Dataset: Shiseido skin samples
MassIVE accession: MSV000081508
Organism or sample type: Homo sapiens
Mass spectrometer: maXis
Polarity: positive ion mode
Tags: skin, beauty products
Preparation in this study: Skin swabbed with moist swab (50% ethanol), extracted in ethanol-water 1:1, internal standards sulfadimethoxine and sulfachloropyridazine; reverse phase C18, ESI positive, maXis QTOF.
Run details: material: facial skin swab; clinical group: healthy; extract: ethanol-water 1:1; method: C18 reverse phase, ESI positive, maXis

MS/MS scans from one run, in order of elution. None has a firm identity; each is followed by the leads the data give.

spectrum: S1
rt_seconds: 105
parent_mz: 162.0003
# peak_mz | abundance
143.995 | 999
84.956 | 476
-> Reads as inorganic or metal-containing ion. This scan alone may not settle the call.

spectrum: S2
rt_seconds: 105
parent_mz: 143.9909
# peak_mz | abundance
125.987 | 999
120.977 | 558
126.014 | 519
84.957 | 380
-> Reads as inorganic or metal-containing ion. This scan alone may not settle the call.

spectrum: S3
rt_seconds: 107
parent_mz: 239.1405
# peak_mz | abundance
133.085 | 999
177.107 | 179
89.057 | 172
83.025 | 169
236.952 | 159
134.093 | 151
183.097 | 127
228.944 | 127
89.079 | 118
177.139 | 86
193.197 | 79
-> Tentative formulas, best first: C10H24O4P+ 0.23. Low-mass fragments fit 83.025 C3H3N2O+.

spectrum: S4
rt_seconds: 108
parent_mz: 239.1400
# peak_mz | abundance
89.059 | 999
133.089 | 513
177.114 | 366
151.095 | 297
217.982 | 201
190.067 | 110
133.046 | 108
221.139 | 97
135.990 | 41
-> Likely formula C12H18N2O3 ([M+H]+, ion C12H19N2O3+). This scan alone may not settle the call.
Ranked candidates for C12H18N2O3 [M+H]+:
- Secobarbital, C=CCC1(C(C)CCC)C(O)=NC(=O)N=C1O 0.14
- none of these 0.86

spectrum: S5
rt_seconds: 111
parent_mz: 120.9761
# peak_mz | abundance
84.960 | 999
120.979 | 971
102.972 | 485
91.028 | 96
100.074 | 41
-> Reads as inorganic or metal-containing ion. This scan alone may not settle the call.

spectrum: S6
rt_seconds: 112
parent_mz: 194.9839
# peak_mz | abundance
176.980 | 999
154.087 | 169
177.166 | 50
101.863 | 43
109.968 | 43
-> Reads as inorganic or metal-containing ion. This scan alone may not settle the call.

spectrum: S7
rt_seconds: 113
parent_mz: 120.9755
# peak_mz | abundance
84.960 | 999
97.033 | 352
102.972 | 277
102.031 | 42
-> Reads as inorganic or metal-containing ion.

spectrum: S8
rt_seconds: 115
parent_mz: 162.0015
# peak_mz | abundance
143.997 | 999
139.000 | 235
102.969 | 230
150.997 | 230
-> Reads as inorganic or metal-containing ion. This scan alone may not settle the call.

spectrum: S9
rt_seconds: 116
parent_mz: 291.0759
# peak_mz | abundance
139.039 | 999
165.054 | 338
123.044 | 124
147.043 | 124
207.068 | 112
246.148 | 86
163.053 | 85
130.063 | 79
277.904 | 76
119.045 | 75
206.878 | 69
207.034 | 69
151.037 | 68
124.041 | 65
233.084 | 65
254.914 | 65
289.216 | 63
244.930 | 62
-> Tentative formulas, best first: C17H11N2O3+ 0.25.

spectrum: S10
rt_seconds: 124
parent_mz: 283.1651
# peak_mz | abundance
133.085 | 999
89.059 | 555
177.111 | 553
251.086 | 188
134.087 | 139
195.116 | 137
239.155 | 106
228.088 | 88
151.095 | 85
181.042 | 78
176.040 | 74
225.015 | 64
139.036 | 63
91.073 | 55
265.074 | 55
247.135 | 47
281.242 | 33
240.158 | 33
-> Tentative formulas, best first: C14H23N2O4+ 0.11. Low-mass fragments fit 89.059 C4H9O2+. Possible markers: 89.059 (polyethylene glycol unit).

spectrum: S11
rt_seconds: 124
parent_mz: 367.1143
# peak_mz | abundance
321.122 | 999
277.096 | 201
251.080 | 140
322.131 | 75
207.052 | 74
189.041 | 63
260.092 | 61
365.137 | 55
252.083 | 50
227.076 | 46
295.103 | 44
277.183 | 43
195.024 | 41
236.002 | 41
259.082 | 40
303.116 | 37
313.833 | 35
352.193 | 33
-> Tentative formulas, best first: C16H19N2O8+ 0.23.

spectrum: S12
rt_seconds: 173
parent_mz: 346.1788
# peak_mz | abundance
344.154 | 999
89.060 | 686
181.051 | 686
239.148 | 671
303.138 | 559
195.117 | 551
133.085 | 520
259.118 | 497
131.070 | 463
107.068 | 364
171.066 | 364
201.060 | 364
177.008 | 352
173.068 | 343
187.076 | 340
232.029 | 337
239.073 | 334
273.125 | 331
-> Low-mass fragments fit 89.060 C4H9O2+. Possible markers: 89.060 (polyethylene glycol unit).

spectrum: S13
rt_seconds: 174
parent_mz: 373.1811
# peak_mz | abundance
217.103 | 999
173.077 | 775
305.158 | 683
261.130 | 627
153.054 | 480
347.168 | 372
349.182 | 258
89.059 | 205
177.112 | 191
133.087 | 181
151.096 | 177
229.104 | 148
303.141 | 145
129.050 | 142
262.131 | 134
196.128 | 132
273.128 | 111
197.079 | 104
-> Low-mass fragments fit 89.059 C4H9O2+. Possible markers: 89.059 (polyethylene glycol unit).

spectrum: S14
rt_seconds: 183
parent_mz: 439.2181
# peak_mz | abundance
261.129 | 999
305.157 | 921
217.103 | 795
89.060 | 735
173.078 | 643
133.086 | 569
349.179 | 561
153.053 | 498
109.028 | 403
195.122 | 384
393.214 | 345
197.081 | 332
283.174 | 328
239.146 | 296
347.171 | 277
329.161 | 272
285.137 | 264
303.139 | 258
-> Tentative formulas, best first: C20H31N4O7+ 0.08. Neutral losses: CH2O2 to 393.214. Low-mass fragments fit 89.060 C4H9O2+. Possible markers: 89.060 (polyethylene glycol unit).

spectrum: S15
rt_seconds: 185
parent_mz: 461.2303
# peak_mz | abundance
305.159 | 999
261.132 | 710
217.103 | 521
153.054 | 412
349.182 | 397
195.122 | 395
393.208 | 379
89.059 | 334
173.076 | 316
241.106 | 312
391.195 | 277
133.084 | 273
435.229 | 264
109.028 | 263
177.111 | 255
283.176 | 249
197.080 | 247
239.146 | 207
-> Low-mass fragments fit 89.059 C4H9O2+. Possible markers: 89.059 (polyethylene glycol unit).

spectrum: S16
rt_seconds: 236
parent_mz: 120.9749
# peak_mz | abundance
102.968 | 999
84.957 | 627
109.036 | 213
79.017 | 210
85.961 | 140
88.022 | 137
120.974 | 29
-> Reads as inorganic or metal-containing ion. This scan alone may not settle the call.

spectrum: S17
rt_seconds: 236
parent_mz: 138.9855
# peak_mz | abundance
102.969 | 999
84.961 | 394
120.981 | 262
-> Reads as inorganic or metal-containing ion. This scan alone may not settle the call.

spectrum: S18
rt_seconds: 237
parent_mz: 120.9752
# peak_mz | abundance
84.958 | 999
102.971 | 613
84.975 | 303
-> Reads as inorganic or metal-containing ion. This scan alone may not settle the call.

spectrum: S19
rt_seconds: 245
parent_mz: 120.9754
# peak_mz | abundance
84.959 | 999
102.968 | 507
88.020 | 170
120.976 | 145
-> Reads as inorganic or metal-containing ion. This scan alone may not settle the call.

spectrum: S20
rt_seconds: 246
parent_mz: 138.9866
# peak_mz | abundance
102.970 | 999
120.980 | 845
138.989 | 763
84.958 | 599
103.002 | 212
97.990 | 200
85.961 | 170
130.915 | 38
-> Reads as inorganic or metal-containing ion. This scan alone may not settle the call.

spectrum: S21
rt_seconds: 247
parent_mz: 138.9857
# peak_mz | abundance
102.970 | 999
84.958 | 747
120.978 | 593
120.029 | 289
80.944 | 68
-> Reads as inorganic or metal-containing ion. This scan alone may not settle the call.

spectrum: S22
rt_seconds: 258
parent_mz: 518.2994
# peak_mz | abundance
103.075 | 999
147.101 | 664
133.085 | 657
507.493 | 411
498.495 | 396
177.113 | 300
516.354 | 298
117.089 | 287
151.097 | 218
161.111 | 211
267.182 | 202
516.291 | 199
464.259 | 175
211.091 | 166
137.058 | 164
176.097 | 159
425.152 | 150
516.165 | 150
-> No annotation.

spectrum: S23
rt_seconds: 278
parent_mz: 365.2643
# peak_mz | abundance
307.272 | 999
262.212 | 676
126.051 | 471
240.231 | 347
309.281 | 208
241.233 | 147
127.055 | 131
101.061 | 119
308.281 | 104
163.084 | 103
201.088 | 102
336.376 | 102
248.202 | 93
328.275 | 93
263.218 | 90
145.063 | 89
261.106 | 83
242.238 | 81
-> Tentative composition C20H38NaO4+. The call may need more than this one scan.

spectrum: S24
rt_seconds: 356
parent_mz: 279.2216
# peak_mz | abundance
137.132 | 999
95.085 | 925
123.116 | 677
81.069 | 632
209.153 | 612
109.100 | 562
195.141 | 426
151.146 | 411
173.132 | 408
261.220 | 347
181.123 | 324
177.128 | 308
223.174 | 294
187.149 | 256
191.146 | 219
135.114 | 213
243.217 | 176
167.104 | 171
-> Unassigned.

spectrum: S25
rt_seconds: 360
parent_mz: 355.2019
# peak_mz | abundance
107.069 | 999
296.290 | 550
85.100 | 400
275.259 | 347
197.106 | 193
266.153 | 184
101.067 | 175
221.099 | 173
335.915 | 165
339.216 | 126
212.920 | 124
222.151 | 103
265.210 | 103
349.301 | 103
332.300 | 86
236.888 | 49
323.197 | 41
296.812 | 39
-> Low-mass fragments fit 107.069 C4H11O3+, 85.100 C6H13+.
